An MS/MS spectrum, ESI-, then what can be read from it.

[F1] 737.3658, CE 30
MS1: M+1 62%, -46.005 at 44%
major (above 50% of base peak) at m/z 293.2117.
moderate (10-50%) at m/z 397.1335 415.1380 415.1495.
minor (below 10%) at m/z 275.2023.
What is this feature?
Candidate ion formulas, none certain: C40H53N2O11- 0.23. Retention 5.2 min.

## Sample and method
Organism or sample type: Ipomoea batatas
Acquired on: Shimadzu LCMS-9030
Preparation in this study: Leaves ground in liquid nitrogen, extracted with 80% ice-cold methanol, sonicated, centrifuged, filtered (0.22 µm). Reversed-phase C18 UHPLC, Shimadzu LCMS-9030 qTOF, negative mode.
Study design: Leaf metabolite profiles of four sweet potato cultivars grown in a randomized block trial in South Africa were compared by untargeted LC-MS. The aim was to find biochemical differences between cultivars.
Strain: Jane
Extract: 80% methanol
Material: leaves
Method: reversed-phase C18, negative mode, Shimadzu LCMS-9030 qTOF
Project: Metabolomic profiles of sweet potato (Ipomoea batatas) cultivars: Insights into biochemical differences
